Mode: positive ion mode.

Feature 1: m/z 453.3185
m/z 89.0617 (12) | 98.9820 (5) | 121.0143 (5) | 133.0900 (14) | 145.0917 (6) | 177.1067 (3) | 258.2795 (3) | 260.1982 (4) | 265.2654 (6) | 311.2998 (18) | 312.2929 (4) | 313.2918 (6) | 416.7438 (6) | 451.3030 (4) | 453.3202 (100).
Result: Best ion formula, uncertain: C26H45O6+. This scan alone may not settle the call. Elutes at 8.0 min.

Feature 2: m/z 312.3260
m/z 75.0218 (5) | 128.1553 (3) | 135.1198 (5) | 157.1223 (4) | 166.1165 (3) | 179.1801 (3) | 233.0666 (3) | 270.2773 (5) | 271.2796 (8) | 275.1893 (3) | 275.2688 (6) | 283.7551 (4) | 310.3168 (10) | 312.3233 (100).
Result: Losses from the precursor: C3H6 to 270.2773. Best ion formula, uncertain: C20H42NO+. This scan alone may not settle the call. Elutes at 8.3 min.

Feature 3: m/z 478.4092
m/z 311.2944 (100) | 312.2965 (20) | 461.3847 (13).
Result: The ion is C26H56NO6+. Some main peaks are unassigned, so the spectrum may be mixed. Elutes at 8.2 min.

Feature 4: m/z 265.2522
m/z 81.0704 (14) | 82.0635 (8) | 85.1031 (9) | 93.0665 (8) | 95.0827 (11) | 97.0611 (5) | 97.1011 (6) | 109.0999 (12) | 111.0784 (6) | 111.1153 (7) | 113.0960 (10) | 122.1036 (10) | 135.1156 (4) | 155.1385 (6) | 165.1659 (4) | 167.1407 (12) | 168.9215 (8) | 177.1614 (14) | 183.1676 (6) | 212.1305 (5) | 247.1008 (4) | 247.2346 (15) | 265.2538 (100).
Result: Fragment formulas: 113.0960 C7H13O+, 81.0704 C6H9+. Best ion formula, uncertain: C18H33O+. Elutes at 8.3 min.

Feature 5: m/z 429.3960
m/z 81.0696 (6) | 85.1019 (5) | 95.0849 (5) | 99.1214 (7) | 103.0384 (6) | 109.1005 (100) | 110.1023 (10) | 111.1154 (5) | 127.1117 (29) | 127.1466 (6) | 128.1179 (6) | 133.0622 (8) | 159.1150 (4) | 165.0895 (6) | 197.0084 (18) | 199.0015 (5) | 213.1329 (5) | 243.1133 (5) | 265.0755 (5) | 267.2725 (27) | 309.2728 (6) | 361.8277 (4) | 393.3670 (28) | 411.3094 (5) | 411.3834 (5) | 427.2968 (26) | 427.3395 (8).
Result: Best ion formula, uncertain: C26H53O4+. This scan alone may not settle the call. Estimated probability 0.90. Elutes at 8.4 min.

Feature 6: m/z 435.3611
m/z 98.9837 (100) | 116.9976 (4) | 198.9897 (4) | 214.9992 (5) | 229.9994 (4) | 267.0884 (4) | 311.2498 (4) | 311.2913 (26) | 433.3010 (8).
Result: [M+H]+ of C24H51O4P; best candidate, uncertain: Tris(2-ethylhexyl)phosphate, CCCCC(CC)COP(=O)(OCC(CC)CCCC)OCC(CC)CCCC. This scan alone may not settle the call. Estimated probability 0.53. Elutes at 8.2 min.
Possible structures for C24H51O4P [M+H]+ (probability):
- 0.53 Tris(2-ethylhexyl)phosphate, CCCCC(CC)COP(=O)(OCC(CC)CCCC)OCC(CC)CCCC
- 0.06 trioctyl phosphate, CCCCCCCCOP(=O)(OCCCCCCCC)OCCCCCCCC
- 0.41 none of these

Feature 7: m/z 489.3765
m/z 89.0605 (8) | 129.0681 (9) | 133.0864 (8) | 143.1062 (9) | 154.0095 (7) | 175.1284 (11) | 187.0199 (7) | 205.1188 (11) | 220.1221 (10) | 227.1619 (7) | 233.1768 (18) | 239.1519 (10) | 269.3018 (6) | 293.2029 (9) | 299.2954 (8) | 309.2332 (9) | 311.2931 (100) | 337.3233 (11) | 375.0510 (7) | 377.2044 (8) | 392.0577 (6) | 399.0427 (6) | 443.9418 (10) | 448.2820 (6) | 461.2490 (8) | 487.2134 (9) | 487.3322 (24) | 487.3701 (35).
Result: Best ion formula, uncertain: C27H53O7+. This scan alone may not settle the call. Elutes at 8.5 min.

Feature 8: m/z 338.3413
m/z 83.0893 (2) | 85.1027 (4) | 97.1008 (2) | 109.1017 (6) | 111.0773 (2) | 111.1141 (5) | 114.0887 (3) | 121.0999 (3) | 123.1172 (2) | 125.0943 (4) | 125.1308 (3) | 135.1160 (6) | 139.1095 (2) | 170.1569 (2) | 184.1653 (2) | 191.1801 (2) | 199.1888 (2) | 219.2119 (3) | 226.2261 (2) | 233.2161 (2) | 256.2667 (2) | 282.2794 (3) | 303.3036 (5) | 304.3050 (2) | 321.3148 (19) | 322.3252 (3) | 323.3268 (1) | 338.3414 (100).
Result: Losses from the precursor: NH3 to 321.3148, H2O + NH3 to 303.3036, C4H8 to 282.2794. Fragments: 321.3148 C22H41O+, 135.1160 C10H15+, 109.1017 C8H13+. Likely the lipid FA 22:1 amide (C22H43NO, [M+H]+). Estimated probability 0.75. Elutes at 8.4 min.

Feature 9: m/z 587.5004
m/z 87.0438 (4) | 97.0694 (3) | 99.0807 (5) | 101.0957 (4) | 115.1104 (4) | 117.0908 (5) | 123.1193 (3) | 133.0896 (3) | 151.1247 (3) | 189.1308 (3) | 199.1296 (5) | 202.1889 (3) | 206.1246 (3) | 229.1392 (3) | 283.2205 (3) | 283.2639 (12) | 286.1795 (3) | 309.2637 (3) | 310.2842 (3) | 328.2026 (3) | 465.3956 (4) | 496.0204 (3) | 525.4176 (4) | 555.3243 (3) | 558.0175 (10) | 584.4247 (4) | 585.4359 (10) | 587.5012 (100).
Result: The ion is C36H68NaO4+. This ion alone may not settle the call. Elutes at 8.5 min.

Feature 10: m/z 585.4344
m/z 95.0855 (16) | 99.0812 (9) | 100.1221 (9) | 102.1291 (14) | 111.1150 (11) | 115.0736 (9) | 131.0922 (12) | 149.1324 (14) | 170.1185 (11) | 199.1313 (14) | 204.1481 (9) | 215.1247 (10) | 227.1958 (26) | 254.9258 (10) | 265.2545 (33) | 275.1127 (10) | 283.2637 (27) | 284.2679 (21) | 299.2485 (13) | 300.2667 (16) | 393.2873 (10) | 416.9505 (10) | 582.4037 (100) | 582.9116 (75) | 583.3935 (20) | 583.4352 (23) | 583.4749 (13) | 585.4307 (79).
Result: Best ion formula, uncertain: C31H62NaO8+. This scan alone may not settle the call. Some main peaks are unassigned, so the spectrum may be mixed. Elutes at 8.5 min.

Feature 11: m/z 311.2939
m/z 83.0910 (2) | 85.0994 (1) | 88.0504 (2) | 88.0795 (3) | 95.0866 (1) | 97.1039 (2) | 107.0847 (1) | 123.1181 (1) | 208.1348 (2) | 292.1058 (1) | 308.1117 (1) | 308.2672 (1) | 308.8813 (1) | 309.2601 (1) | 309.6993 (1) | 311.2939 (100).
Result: The ion is C20H39O2+. This scan alone may not settle the call. Elutes at 8.1 min.

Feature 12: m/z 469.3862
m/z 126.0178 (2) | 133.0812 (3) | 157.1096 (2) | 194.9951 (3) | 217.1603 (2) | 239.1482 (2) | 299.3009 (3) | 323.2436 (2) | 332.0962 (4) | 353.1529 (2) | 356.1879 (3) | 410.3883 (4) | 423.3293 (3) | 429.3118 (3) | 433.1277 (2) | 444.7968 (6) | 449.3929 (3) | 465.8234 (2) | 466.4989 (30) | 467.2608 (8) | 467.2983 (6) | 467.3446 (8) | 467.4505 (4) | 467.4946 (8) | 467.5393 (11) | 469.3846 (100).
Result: Best ion formula, uncertain: C26H54NaO5+. This ion alone may not settle the call. Elutes at 8.5 min.

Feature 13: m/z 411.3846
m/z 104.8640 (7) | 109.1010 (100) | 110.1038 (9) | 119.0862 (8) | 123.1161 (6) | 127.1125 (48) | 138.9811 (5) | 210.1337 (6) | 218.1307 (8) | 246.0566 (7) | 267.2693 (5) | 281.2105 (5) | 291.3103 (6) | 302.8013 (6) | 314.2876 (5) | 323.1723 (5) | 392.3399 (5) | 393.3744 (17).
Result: Losses from the precursor: H2O to 393.3744. Ion C26H51O3+, likely [M+H]+ of C26H50O3; structure open. This scan alone may not settle the call. Estimated probability 0.77. Elutes at 8.4 min.
Possible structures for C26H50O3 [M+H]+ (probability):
- 0.14 4-(oxolan-2-yl)butan-2-yl octadecanoate, CCCCCCCCCCCCCCCCCC(=O)OC(C)CCC1CCCO1
- 0.86 none of these

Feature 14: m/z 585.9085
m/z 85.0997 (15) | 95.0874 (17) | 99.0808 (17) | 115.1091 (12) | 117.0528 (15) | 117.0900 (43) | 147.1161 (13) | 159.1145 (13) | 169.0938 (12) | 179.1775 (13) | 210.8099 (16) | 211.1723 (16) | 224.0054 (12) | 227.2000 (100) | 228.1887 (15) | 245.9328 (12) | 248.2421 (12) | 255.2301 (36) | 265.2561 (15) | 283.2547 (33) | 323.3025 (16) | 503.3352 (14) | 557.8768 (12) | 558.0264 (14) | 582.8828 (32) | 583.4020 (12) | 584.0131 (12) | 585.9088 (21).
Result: Losses from the precursor: C2H4 to 557.8768. Low-mass fragments fit 147.1161 C11H15+, 99.0808 C6H11O+. Formula: undetermined. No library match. Elutes at 8.6 min.

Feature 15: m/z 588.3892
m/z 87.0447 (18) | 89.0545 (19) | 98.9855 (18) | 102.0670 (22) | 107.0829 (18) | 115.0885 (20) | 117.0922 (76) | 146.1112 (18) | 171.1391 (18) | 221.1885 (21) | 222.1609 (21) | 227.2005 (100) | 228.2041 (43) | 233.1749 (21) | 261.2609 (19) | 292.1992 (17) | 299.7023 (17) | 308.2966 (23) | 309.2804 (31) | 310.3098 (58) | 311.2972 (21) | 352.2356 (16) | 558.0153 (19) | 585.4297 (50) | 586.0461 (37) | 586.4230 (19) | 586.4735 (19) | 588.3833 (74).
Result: Best ion formula, uncertain: C34H54NO7+. This scan alone may not settle the call. Elutes at 8.6 min.

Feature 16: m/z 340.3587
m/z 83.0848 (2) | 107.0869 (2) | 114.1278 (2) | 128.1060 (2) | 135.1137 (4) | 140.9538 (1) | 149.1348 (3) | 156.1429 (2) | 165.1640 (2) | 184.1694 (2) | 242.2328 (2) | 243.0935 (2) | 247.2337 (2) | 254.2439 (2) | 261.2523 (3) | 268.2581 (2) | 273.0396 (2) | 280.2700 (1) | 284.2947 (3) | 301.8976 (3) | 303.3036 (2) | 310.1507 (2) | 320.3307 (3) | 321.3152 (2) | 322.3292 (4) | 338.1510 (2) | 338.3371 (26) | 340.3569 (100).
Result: Losses from the precursor: C4H8 to 284.2947. The ion is C22H46NO+. This scan alone may not settle the call. Elutes at 8.6 min.

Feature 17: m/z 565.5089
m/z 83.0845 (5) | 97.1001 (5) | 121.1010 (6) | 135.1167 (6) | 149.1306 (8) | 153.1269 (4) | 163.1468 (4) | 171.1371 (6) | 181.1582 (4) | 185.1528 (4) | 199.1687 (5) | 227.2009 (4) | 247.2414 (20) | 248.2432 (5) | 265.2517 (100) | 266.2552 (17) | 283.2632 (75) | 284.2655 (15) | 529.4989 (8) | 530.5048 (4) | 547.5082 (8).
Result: Low-mass fragments fit 135.1167 C10H15+, 121.1010 C9H13+, 97.1001 C7H13+. Formula: undetermined. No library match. Elutes at 8.6 min.

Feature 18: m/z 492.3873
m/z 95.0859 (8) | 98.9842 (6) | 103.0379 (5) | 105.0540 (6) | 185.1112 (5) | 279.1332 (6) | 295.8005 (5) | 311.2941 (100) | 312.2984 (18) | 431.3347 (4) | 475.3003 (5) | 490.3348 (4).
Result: Best ion formula, uncertain: C26H54NO7+. This ion alone may not settle the call. Estimated probability 0.68. Elutes at 8.1 min.

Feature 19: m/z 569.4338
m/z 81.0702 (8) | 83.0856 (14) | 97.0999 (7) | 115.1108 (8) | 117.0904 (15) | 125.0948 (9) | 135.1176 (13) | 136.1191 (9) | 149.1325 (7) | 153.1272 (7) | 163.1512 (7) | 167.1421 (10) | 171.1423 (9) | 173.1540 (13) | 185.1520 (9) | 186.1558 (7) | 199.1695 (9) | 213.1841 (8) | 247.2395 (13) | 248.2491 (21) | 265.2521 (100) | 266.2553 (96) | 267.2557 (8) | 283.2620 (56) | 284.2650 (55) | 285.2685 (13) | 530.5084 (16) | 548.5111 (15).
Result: Low-mass fragments fit 173.1540 C10H21O2+, 83.0856 C6H11+, 81.0702 C6H9+. Formula: undetermined. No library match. Elutes at 8.5 min.

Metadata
Organism: Homo sapiens
Mass spectrometer: maXis impact HD
Run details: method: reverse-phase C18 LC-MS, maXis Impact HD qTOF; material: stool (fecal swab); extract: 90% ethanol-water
Title: American Gut Phase 1 - Metabolomics
